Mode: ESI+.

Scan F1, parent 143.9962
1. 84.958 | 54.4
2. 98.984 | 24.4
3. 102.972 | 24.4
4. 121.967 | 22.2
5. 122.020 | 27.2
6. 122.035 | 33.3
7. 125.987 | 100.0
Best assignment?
Likely inorganic or metal-containing ion. Eluted at 5.9 min.

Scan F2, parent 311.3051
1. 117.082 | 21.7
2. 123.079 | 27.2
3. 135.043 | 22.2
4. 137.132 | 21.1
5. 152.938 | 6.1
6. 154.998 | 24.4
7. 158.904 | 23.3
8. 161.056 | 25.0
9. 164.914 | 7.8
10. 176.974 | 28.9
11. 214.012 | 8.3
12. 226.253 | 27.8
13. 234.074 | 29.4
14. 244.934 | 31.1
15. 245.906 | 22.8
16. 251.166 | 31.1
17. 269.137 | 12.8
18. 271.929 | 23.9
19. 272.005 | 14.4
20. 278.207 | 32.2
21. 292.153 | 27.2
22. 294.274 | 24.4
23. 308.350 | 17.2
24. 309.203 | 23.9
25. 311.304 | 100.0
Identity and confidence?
Tentative composition C19H39N2O+. This scan alone may not settle the call. Much of the strong signal is not assigned to this ion. Eluted at 5.9 min.

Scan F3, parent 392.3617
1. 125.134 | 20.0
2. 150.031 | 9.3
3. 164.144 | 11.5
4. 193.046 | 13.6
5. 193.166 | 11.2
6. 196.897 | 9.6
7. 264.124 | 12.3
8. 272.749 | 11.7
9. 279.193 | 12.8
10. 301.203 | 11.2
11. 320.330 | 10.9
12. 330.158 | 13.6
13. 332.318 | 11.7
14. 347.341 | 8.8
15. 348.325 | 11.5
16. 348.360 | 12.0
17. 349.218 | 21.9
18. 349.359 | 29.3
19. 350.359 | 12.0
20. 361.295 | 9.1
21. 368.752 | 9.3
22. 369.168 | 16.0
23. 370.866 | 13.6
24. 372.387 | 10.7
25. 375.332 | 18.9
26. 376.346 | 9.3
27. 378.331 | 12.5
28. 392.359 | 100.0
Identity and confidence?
Neutral losses: CH3NO to 347.341. Low-mass fragments fit 164.144 C11H18N+, 125.134 C9H17+. Eluted at 6.1 min.

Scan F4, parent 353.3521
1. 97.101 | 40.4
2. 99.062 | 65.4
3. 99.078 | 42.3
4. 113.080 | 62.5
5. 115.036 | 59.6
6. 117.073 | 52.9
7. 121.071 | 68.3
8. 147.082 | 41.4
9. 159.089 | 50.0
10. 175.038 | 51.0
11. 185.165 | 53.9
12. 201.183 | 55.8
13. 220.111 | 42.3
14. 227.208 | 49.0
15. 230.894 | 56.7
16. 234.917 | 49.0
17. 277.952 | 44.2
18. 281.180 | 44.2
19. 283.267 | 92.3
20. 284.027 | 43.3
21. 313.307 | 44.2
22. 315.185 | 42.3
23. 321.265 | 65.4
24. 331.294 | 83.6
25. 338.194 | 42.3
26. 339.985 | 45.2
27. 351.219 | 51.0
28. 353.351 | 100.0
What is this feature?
Low-mass fragments fit 97.101 C7H13+. Eluted at 6.2 min.

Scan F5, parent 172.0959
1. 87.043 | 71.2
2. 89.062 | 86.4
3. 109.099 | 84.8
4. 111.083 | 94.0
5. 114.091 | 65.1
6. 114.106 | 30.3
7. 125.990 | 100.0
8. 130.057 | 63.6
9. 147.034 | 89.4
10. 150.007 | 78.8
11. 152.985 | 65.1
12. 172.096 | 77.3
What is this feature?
The ion is C8H14NO3+. This scan alone may not settle the call. Much of the strong signal is not assigned to this ion. Eluted at 6.3 min.

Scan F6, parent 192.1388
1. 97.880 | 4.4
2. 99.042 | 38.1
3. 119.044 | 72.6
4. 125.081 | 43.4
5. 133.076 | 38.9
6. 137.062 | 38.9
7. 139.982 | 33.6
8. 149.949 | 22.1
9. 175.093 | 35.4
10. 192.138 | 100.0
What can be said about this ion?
Tentative composition C12H18NO+. This scan alone may not settle the call. Much of the strong signal is not assigned to this ion. Eluted at 6.6 min.

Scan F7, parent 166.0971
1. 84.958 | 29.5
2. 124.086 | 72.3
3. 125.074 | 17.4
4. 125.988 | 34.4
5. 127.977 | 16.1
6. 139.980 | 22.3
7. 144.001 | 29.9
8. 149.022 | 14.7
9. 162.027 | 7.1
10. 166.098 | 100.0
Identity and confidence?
Tentative composition C8H12N3O+. This scan alone may not settle the call. Eluted at 6.6 min.

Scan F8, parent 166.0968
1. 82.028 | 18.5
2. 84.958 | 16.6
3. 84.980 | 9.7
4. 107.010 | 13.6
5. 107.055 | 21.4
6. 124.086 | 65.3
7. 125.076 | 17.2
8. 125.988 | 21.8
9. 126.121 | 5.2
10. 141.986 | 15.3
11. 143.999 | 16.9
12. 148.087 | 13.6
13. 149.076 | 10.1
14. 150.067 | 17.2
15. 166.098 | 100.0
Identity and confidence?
Tentative composition C8H12N3O+. This scan alone may not settle the call. Eluted at 6.7 min.

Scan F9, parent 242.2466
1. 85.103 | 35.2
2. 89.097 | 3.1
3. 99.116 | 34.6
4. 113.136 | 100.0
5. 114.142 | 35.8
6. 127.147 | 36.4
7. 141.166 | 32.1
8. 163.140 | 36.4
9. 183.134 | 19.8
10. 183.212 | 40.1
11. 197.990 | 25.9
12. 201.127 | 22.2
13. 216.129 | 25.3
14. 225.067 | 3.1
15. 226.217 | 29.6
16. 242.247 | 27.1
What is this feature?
The ion is C15H32NO+. This scan alone may not settle the call. Much of the strong signal is not assigned to this ion. Eluted at 6.8 min.

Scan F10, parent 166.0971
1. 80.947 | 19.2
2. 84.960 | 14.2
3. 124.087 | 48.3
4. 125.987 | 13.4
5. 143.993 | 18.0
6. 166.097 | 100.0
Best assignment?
Tentative composition C8H12N3O+. This scan alone may not settle the call. Eluted at 6.8 min.

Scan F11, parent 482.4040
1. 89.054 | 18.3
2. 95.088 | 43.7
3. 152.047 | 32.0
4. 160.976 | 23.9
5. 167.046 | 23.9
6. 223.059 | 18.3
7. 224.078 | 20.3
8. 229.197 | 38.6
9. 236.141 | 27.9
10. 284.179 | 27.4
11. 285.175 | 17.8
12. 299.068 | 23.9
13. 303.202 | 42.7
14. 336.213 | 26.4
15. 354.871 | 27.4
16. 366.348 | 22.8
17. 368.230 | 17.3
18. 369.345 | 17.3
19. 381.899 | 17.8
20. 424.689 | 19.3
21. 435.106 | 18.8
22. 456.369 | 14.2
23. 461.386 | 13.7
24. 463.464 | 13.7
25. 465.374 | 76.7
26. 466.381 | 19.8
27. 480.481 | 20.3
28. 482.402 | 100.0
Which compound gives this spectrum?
Tentative composition C25H56NO7+. This scan alone may not settle the call. Much of the strong signal is not assigned to this ion. Eluted at 7.2 min.

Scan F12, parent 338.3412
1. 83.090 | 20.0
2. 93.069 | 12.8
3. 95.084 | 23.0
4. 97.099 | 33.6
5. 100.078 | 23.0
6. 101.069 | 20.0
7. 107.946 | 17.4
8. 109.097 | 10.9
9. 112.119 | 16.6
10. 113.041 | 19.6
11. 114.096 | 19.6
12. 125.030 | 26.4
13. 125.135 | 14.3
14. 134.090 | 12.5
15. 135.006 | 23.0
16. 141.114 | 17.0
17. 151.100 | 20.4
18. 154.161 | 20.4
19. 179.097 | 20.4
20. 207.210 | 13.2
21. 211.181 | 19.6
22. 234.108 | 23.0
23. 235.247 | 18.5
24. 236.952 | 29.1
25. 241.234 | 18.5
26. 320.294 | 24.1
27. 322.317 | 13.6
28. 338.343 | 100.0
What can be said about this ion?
Tentative composition C22H44NO+. This scan alone may not settle the call. Much of the strong signal is not assigned to this ion. Eluted at 7.3 min.

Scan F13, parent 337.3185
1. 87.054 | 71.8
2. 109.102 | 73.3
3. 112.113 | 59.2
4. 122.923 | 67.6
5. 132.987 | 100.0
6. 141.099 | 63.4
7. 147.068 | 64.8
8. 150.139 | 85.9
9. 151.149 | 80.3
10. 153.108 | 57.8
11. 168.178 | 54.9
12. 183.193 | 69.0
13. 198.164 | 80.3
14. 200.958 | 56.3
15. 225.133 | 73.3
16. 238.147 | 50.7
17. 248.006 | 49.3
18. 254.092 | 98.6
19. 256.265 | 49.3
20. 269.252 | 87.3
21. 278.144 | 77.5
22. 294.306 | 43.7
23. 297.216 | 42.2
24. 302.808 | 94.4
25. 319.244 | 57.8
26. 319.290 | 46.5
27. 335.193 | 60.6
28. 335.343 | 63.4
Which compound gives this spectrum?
Low-mass fragments fit 112.113 C7H14N+, 109.102 C8H13+, 87.054 C3H7N2O+. Eluted at 7.4 min.

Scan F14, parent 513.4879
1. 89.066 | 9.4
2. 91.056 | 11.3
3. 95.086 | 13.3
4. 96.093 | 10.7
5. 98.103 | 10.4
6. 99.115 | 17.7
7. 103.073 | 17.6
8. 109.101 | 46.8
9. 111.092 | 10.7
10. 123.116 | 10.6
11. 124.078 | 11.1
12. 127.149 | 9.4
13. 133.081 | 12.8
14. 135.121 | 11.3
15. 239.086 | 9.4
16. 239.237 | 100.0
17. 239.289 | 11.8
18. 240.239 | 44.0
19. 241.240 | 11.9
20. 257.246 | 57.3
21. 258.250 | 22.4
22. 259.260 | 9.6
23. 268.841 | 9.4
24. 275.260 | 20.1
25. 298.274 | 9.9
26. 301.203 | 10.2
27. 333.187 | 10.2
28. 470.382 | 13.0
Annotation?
Tentative composition C32H65O4+. Eluted at 7.8 min.
Fragment ions: 95.086 C7H11+; 109.101 C8H13+; 127.149 C9H19+; 239.237 C16H31O+; 257.246 C16H33O2+; 275.260 C16H35O3+

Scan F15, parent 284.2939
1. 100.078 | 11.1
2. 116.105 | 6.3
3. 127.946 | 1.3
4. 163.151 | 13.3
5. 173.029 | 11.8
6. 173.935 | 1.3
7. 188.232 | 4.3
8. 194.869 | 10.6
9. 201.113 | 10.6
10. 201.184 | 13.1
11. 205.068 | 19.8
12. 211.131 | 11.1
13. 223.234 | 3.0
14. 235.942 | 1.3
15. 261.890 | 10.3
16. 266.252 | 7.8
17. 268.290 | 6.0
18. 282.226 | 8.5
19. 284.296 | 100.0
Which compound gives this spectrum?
Tentative composition C18H38NO+. This scan alone may not settle the call. Eluted at 7.9 min.

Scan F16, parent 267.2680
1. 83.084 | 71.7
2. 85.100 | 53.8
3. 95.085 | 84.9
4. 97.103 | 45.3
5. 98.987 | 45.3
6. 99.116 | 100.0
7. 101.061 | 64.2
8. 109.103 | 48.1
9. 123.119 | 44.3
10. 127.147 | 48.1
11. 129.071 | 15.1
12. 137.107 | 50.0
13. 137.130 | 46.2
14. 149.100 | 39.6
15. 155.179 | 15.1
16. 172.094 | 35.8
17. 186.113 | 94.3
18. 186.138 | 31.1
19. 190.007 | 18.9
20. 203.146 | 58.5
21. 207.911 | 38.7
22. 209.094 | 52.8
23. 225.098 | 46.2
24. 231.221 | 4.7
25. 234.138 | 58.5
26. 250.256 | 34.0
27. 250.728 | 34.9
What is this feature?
The ion is C18H35O+. Much of the strong signal is not assigned to this ion. Eluted at 8.4 min.

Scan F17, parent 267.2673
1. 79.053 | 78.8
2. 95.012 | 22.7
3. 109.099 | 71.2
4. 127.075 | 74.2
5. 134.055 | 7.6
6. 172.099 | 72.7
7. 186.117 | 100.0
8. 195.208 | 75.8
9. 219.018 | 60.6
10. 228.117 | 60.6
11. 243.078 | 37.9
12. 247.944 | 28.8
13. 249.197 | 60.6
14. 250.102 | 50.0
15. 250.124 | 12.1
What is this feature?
Tentative composition C18H35O+. This scan alone may not settle the call. Much of the strong signal is not assigned to this ion. Eluted at 8.5 min.

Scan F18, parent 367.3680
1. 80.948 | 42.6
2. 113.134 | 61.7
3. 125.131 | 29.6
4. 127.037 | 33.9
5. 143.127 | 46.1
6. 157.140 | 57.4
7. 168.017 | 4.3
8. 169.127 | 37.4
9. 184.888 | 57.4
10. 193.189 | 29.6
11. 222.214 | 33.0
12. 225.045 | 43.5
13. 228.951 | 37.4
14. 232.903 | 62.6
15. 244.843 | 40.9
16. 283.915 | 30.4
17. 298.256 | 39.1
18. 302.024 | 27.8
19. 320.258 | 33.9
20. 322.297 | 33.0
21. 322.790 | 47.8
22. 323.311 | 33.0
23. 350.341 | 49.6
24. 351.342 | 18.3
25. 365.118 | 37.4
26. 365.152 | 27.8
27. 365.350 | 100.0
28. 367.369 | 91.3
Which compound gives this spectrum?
Neutral losses: NH3 to 350.341. Low-mass fragments fit 113.134 C8H17+. Eluted at 8.6 min.

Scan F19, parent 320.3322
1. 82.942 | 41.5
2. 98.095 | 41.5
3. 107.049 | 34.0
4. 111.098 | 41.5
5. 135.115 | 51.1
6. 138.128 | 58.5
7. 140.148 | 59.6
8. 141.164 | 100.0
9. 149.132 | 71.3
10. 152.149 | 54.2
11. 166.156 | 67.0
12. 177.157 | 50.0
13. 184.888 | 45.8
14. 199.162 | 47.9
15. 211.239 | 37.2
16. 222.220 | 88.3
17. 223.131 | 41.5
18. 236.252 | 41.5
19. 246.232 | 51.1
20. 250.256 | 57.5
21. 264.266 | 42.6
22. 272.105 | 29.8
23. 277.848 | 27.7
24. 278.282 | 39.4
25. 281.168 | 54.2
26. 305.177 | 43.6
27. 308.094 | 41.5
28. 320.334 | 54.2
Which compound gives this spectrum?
Tentative composition C22H42N+. Eluted at 8.7 min.

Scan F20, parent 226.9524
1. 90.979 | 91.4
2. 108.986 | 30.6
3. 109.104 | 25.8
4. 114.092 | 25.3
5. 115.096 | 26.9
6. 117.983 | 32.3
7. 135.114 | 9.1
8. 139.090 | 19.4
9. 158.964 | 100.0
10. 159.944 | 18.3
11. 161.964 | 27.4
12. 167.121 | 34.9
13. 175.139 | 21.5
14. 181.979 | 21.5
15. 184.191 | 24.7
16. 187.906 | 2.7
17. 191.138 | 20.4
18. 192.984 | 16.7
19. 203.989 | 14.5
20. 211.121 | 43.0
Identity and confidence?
Likely inorganic or metal-containing ion. This scan alone may not settle the call. Eluted at 9.1 min.

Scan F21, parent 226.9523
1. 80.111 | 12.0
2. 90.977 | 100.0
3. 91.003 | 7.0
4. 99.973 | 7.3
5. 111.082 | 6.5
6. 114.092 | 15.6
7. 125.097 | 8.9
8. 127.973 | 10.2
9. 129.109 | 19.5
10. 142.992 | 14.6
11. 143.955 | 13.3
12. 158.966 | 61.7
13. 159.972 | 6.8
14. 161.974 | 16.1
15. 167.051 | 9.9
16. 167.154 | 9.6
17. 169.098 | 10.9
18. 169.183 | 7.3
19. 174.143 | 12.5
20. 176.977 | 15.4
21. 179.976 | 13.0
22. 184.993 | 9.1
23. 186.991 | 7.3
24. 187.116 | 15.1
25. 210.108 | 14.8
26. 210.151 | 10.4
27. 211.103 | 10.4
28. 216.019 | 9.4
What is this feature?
Likely inorganic or metal-containing ion. This scan alone may not settle the call. Eluted at 9.3 min.

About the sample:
Source: Pan troglodytes
Mass spectrometer: maXis
Preparation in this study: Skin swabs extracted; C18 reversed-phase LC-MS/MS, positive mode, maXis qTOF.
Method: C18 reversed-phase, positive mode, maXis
Material: skin swab
Title: Skin of the Hadza - C18-LC-MS/MS Positive Polarity
